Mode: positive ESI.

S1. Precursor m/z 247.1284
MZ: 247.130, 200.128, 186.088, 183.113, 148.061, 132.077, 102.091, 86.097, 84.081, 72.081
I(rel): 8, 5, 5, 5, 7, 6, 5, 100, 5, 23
annotation: C10H19N2O5+ (precursor), -, -, C9H15N2O2+ loss of CH2O2 + H2O, C5H10NO4+ loss of C5H9NO, -, C5H12NO+ loss of C5H7NO4, C5H12N+ loss of C5H7NO5, C5H10N+ loss of C5H9NO5, C4H10N+ loss of C6H9NO5
Call: C10H19N2O5+; most likely C10H18N2O5 as [M+H]+. No structure assigned. Class: Carboxylic acids and derivatives. Elutes at 20 s.
Possible structures for C10H18N2O5 [M+H]+ (probability): Ile-Asp, CCC(C)C(N)C(=O)NC(CC(=O)O)C(=O)O, p=0.13; Leu-Asp, CC(C)CC(N)C(=O)NC(CC(=O)O)C(=O)O, p=0.11; Asp-Ile, CCC(C)C(NC(=O)C(N)CC(=O)O)C(=O)O, p=0.07; other, p=0.69

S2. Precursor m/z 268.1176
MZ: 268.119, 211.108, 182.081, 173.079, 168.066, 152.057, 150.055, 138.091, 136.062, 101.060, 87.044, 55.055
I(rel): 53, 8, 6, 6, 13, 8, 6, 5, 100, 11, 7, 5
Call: Ion formula probably C13H18NO5+. This scan alone may not settle the call. Elutes at 21 s.

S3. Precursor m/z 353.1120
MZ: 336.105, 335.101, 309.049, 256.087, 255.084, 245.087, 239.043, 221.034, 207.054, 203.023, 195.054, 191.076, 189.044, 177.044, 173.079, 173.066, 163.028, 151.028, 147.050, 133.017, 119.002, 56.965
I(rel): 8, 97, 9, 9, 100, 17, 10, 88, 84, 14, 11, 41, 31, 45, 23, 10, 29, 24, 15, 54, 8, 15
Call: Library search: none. No formula scored well. Losses from the precursor: H2O to 335.101, C6H10O4 to 207.054. Elutes at 23 s.

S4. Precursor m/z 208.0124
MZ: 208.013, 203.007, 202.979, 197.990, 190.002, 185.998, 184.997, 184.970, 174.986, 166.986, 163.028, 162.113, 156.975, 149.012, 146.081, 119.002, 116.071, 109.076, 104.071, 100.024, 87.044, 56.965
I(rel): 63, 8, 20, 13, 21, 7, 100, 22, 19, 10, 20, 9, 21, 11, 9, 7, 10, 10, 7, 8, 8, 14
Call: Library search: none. No formula scored well. Losses from the precursor: H2O to 190.002. Elutes at 18 s.

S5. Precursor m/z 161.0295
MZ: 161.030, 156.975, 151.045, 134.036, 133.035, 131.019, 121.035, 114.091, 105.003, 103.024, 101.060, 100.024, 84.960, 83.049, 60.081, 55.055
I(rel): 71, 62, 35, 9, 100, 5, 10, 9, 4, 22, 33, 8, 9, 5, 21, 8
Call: Reads as magnesium adduct ion (MgC4H9O5+). This scan alone may not settle the call. Elutes at 18 s.

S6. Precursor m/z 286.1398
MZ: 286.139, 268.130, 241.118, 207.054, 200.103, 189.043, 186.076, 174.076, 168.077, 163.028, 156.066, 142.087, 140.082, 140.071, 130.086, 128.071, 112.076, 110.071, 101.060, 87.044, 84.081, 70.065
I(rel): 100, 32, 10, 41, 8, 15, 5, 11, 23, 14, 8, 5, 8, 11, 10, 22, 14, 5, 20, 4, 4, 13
annotation: C12H20N3O5+ (precursor), C12H18N3O4+ loss of H2O, C11H17N2O4+ loss of CH3NO, -, C8H14N3O3+ loss of C4H6O2, -, C8H12NO4+ loss of C4H8N2O, C7H12NO4+ loss of C5H8N2O, C7H10N3O2+ loss of C5H10O3, -, C7H10NO3+ loss of C5H10N2O2, C7H12NO2+ loss of C5H8N2O3, C6H10N3O+ loss of C6H10O4, C7H10NO2+ loss of C5H10N2O3, C6H12NO2+ loss of C6H8N2O3, C6H10NO2+ loss of C6H10N2O3, C6H10NO+ loss of C6H10N2O4, C5H8N3+ loss of C7H12O5, C5H9O2+ loss of C7H11N3O3, C4H7O2+ loss of C8H13N3O3, C5H10N+, C4H8N+
Call: Ion formula C12H20N3O5+; adduct and structure open. This scan alone may not settle the call. Elutes at 25 s.

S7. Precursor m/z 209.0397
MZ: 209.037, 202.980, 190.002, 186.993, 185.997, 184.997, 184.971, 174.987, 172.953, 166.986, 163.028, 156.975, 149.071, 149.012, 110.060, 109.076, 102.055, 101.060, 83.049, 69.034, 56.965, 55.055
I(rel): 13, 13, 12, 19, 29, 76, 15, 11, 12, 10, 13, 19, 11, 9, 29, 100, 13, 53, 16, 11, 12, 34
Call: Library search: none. No formula scored well. Low-mass fragments fit 110.060 C6H8NO+, 83.049 C5H7O+, 69.034 C4H5O+, 55.055 C4H7+. Elutes at 18 s.

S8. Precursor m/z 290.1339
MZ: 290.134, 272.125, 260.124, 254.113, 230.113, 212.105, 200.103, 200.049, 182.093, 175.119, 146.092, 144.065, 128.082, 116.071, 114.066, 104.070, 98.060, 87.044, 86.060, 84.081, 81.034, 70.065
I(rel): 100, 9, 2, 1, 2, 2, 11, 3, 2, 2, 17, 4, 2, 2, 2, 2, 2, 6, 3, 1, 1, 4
annotation: C11H20N3O6+ (precursor), C11H18N3O5+ loss of H2O, C10H18N3O5+ loss of CH2O, -, C9H16N3O4+ loss of C2H4O2, -, C8H14N3O3+ loss of C3H6O3, -, C8H12N3O2+ loss of C3H8O4, -, C5H12N3O2+ loss of C6H8O4, C6H10NO3+ loss of C5H10N2O3, C5H10N3O+ loss of C6H10O5, C5H10NO2+ loss of C6H10N2O4, C4H8N3O+ loss of C7H12O5, C4H10NO2+ loss of C7H10N2O4, C5H8NO+ loss of C6H12N2O5, C4H7O2+, C4H8NO+, C5H10N+, C5H5O+, C4H8N+
Call: Ion formula probably C11H20N3O6+. Elutes at 19 s.

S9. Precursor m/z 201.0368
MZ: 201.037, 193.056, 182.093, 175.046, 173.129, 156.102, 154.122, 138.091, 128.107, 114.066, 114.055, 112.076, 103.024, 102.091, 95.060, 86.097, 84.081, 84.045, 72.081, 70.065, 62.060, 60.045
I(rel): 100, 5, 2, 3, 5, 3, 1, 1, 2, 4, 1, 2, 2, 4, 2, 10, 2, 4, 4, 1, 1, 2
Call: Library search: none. No formula scored well. Elutes at 24 s.

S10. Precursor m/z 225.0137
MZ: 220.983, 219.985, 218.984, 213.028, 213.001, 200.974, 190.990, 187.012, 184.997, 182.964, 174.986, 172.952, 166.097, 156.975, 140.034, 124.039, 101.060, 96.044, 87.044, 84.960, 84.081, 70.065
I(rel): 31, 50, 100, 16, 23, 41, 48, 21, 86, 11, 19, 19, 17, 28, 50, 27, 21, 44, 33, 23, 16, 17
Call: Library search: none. No formula scored well. Elutes at 17 s.

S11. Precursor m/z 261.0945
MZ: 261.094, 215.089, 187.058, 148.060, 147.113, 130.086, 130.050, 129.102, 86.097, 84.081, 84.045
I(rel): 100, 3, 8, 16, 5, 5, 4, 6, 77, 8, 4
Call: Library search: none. Formula candidates: C7H13N6O5+ (score 0.10, explains 83%). Low-mass fragments fit 130.086 C6H12NO2+, 129.102 C6H13N2O+, 86.097 C5H12N+, 84.081 C5H10N+, 84.045 C4H6NO+. Elutes at 26 s.

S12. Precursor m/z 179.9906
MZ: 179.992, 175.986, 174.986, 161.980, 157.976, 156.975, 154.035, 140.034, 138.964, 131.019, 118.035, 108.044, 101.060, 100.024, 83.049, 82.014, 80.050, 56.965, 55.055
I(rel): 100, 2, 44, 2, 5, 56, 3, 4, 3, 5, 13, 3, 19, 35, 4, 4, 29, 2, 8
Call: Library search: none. No formula scored well. Losses from the precursor: HPO3 to 100.024. Elutes at 19 s.

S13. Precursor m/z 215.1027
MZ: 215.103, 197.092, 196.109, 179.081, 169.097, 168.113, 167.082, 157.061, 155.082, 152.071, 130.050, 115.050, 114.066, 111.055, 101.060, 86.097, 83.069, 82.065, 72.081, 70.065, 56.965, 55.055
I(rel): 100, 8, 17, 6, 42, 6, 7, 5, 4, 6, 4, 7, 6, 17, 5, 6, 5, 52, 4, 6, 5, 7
annotation: C9H15N2O4+ (precursor), C9H13N2O3+ loss of H2O, -, C9H11N2O2+ loss of 2 H2O, C8H13N2O2+ loss of CH2O2, -, C8H11N2O2+ loss of CH4O2, C6H9N2O3+ loss of C3H6O, C7H11N2O2+ loss of C2H4O2, C8H10NO2+ loss of CH5NO2, C5H8NO3+ loss of C4H7NO, C4H7N2O2+ loss of C5H8O2, -, C5H7N2O+ loss of C4H8O3, C5H9O2+ loss of C4H6N2O2, C5H12N+ loss of C4H3NO4, -, C5H8N+ loss of C4H7NO4, C4H10N+ loss of C5H5NO4, C4H8N+ loss of C5H7NO4, -, C4H7+ loss of C5H8N2O4
Call: C9H15N2O4+; most likely C9H14N2O4 as [M+H]+. No structure assigned. Class: Carboxylic acids and derivatives. Elutes at 20 s.

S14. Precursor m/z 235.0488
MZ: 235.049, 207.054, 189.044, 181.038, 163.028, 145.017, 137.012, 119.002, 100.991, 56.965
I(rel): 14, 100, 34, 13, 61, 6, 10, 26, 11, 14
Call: Likely metal adduct ion. Elutes at 23 s.

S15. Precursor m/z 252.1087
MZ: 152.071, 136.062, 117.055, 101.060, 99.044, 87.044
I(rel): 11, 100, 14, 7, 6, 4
annotation: C8H10NO2+ loss of C2H4N4O, C5H6N5+ loss of C5H8O3, C5H9O3+ loss of C5H5N5, C5H9O2+ loss of C5H5N5O, C5H7O2+ loss of C5H7N5O, C4H7O2+ loss of C6H7N5O
Call: [M+H]+ of C10H13N5O3; best candidate, uncertain: Deoxyadenosine, Nc1ncnc2c1ncn2C1CC(O)C(CO)O1. Elutes at 22 s.
Possible structures for C10H13N5O3 [M+H]+ (probability): Deoxyadenosine, Nc1ncnc2c1ncn2C1CC(O)C(CO)O1, p=0.53; 5'-deoxyadenosine, CC1OC(n2cnc3c(N)ncnc32)C(O)C1O, p=0.05; other, p=0.42

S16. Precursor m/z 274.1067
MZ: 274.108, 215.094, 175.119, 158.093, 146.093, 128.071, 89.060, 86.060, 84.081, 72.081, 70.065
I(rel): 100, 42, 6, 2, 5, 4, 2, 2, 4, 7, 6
annotation: C15H16NO4+ (precursor), C13H13NO2+•, -, -, -, C6H10NO2+ loss of C9H6O2, -, C4H8NO+ loss of C11H8O3, C5H10N+ loss of C10H6O4, C4H10N+, C4H8N+
Call: Ion formula probably C15H16NO4+. This scan alone may not settle the call. Elutes at 25 s.

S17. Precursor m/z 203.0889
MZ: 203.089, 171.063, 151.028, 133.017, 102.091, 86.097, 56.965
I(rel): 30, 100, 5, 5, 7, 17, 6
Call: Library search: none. No formula scored well. Losses from the precursor: CH4O to 171.063. Elutes at 25 s.

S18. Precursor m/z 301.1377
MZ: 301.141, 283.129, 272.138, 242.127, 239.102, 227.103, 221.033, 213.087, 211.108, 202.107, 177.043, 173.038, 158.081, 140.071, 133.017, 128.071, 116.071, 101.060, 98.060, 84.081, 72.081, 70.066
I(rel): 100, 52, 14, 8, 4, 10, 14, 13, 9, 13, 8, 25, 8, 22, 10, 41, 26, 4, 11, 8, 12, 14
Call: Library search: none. No formula scored well. Low-mass fragments fit 158.081 C7H12NO3+, 140.071 C7H10NO2+, 128.071 C6H10NO2+, 116.071 C5H10NO2+, 101.060 C5H9O2+, 98.060 C5H8NO+, 84.081 C5H10N+, 72.081 C4H10N+, 70.066 C4H8N+. Elutes at 27 s.

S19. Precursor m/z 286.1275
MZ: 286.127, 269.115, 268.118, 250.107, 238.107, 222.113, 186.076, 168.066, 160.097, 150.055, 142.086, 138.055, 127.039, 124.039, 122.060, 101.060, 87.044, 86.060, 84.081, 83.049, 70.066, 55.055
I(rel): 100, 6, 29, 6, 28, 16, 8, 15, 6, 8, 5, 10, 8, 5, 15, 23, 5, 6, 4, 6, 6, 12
annotation: C13H20NO6+ (precursor), -, C13H18NO5+ loss of H2O, C13H16NO4+ loss of 2 H2O, C12H16NO4+ loss of CH4O2, C12H16NO3+ loss of CH2O2 + H2O, C8H12NO4+ loss of C5H8O2, C8H10NO3+ loss of C5H10O3, C7H14NO3+ loss of C6H6O3, C8H8NO2+ loss of C5H12O4, C7H12NO2+ loss of C6H8O4, C7H8NO2+ loss of C6H12O4, C6H7O3+ loss of C7H13NO3, C6H6NO2+ loss of C7H14O4, C7H8NO+ loss of C6H12O5, C5H9O2+ loss of C8H11NO4, C4H7O2+ loss of C9H13NO4, C4H8NO+, C5H10N+, C5H7O+, C4H8N+, C4H7+
Call: Ion formula probably C13H20NO6+. This scan alone may not settle the call. Elutes at 20 s.

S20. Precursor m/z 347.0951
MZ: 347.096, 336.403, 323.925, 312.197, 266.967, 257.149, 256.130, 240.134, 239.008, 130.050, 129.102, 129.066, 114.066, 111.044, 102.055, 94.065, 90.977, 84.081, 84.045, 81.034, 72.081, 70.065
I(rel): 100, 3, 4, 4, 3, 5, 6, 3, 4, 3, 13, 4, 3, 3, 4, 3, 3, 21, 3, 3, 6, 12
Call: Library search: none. No formula scored well. Low-mass fragments fit 130.050 C5H8NO3+, 129.102 C6H13N2O+, 129.066 C5H9N2O2+, 114.066 C4H8N3O+, 102.055 C4H8NO2+, 94.065 C6H8N+, 84.081 C5H10N+, 84.045 C4H6NO+, 81.034 C5H5O+, 72.081 C4H10N+, 70.065 C4H8N+. Elutes at 18 s.

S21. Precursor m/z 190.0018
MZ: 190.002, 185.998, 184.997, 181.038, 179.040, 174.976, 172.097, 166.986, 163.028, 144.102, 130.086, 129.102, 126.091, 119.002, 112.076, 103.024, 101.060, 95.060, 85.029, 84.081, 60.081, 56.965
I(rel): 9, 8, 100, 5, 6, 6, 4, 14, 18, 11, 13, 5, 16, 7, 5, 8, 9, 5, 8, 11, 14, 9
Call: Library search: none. No formula scored well. Low-mass fragments fit 85.029 C4H5O2+. Elutes at 18 s.

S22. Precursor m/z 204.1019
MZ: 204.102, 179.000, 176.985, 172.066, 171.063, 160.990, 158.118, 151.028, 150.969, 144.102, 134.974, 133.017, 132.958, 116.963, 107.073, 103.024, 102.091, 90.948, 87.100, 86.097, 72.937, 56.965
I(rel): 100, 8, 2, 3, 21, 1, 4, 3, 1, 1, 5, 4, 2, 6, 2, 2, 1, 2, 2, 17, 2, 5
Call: Ion formula probably C12H14NO2+. Another ion of the same compound would help confirm this. Elutes at 24 s.

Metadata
Sample origin: Homo sapiens
Acquired on: Q Exactive
Study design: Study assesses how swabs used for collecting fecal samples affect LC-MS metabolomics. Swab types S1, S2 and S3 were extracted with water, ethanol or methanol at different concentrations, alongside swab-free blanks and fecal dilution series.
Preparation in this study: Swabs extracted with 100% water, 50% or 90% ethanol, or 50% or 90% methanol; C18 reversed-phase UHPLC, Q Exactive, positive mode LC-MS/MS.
Method: C18 RP-UHPLC Q Exactive positive
Swab type: S1
Material: feces
Extract: 100% water
Study: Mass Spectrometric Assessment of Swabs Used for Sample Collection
Keywords: Swab, metabolomics, GNPS, feces
Accession: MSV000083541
